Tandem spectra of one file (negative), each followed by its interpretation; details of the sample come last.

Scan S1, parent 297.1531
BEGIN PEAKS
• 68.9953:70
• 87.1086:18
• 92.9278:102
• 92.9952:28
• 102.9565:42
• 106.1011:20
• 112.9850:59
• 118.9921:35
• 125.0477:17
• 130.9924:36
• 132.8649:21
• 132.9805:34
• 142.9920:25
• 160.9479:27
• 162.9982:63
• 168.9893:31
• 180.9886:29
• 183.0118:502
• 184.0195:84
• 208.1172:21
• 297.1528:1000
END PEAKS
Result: C16H25O3S-; most likely C16H26O3S as [M-H]-. No structure assigned. Class: Benzene and substituted derivatives. This scan alone may not settle the call. Retention 9.1 min. Energy setting: 35.
Fragment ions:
  183.0118: C8H7O3S-
  184.0195: C8H8O3S-•
  297.1528: C16H25O3S- precursor

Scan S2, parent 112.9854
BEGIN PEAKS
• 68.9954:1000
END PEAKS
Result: Likely Trifluoroacetic acid, O=C(O)C(F)(F)F (C2HF3O2, [M-H]-). Class: Carboxylic acids and derivatives. Retention 9.1 min. Energy setting: 35.
Ranked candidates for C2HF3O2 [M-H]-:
  0.81 Trifluoroacetic acid, O=C(O)C(F)(F)F
  0.19 none of these
Fragment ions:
  68.9954: CF3- (loss of CO2)

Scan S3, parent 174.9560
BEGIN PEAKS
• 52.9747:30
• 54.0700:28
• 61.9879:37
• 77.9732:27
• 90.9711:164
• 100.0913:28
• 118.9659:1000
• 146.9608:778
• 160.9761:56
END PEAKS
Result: Likely calcium adduct ion: CaC3H3O6-. Retention 9.2 min. Energy setting: 35.

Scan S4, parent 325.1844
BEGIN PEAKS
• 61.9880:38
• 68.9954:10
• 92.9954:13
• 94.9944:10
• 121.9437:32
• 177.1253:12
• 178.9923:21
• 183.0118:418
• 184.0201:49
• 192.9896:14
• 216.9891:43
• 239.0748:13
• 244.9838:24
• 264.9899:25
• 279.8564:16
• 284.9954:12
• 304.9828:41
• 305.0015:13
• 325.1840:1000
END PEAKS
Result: C18H29O3S-; most likely C18H30O3S as [M-H]-. No structure assigned. Class: Benzene and substituted derivatives. This scan alone may not settle the call. Retention 9.2 min. Energy setting: 35.
Ranked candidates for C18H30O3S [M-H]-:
  0.20 Dodecylbenzenesulfonic acid, CCCCCCCCCCCCc1ccc(S(=O)(=O)O)cc1
  0.05 4-dodecan-3-ylbenzenesulfonic acid, CCCCCCCCCC(CC)c1ccc(S(=O)(=O)O)cc1
  0.75 none of these
Fragment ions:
  183.0118: C8H7O3S-
  184.0201: C8H8O3S-•
  325.1840: C18H29O3S- precursor

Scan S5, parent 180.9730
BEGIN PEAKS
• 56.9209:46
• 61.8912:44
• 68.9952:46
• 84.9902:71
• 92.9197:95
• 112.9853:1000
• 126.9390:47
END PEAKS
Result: Likely Trifluoroacetic acid, O=C(O)C(F)(F)F (C2HF3O2, [M-H+HCOONa]-). This ion alone may not settle the call. Retention 9.2 min. Energy setting: 35.
Fragment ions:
  68.9952: CF3-
  84.9902: CF3O- (loss of C2HNaO3)
  112.9853: C2F3O2- (loss of CHNaO2)

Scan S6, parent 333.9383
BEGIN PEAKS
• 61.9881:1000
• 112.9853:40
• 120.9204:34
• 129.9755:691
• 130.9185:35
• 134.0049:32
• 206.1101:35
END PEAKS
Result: Likely salt cluster ion: C4H4NO11Na4-. Retention 9.2 min. Energy setting: 35.

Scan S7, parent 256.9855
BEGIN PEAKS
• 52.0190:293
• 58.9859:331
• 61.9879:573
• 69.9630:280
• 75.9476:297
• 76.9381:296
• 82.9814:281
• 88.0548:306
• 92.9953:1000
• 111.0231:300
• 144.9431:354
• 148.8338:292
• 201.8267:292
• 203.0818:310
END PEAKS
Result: Reads as inorganic or metal-containing ion. Retention 9.2 min. Energy setting: 35.

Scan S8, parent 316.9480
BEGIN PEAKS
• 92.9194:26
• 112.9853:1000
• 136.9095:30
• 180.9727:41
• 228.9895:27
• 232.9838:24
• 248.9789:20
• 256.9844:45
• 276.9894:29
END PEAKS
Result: Reads as inorganic or metal-containing ion. Retention 9.2 min. Energy setting: 35.

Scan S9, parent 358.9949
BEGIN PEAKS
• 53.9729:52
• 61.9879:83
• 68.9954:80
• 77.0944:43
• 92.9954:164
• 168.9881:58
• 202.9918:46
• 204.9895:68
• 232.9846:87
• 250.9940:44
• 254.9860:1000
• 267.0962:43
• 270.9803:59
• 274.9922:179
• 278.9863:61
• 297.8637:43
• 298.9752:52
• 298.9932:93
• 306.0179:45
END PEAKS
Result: Candidate ion formulas, none certain: C15H7ClF3O5-, score 0.22. Retention 9.2 min. Energy setting: 35.

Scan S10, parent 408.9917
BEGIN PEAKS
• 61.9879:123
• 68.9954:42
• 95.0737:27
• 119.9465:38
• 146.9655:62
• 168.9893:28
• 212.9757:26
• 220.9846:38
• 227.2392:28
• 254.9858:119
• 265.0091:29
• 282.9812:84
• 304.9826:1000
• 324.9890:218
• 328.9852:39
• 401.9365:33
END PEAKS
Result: Reads as inorganic or metal-containing ion. Retention 9.2 min. Energy setting: 35.

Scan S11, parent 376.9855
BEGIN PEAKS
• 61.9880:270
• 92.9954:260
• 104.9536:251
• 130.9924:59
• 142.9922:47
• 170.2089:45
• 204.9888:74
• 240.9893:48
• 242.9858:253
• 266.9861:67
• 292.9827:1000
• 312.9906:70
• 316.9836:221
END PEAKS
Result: Reads as inorganic or metal-containing ion. Retention 9.2 min. Energy setting: 35.

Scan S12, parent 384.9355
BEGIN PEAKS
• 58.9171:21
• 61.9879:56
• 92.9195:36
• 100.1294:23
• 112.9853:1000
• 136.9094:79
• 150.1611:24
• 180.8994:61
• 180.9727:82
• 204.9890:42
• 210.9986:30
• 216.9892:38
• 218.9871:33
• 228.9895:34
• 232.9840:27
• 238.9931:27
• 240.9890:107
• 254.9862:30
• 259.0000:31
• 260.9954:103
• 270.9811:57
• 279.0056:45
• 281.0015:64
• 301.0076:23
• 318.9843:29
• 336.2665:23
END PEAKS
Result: Reads as inorganic or metal-containing ion. This scan alone may not settle the call. The spectrum may be mixed. Retention 9.2 min. Energy setting: 35.

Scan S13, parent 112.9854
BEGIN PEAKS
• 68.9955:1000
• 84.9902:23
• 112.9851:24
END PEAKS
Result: Likely Trifluoroacetic acid, O=C(O)C(F)(F)F (C2HF3O2, [M-H]-). Class: Carboxylic acids and derivatives. Retention 9.2 min. Energy setting: 35.
Ranked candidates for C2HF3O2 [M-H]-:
  0.81 Trifluoroacetic acid, O=C(O)C(F)(F)F
  0.19 none of these
Fragment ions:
  68.9955: CF3- (loss of CO2)
  112.9851: C2F3O2- precursor

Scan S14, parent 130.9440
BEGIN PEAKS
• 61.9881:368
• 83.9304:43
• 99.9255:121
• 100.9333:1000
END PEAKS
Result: Reads as inorganic or metal-containing ion. Retention 9.2 min. Energy setting: 35.

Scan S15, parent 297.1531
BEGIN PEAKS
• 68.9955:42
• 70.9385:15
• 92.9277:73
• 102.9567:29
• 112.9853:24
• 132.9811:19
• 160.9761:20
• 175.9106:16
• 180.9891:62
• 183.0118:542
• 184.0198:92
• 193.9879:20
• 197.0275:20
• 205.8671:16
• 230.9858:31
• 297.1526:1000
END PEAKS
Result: C16H25O3S-; most likely C16H26O3S as [M-H]-. No structure assigned. This scan alone may not settle the call. Retention 9.2 min. Energy setting: 35.
Fragment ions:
  183.0118: C8H7O3S-
  184.0198: C8H8O3S-•
  297.1526: C16H25O3S- precursor

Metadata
Organism: Vibrio cholerae
Acquired on: Thermo Fusion Orbitrap
Run details: material: bacterial cells; method: rp neg; strain: N16961 background; factor: mutanat; sample source: Bacterial origin
Project: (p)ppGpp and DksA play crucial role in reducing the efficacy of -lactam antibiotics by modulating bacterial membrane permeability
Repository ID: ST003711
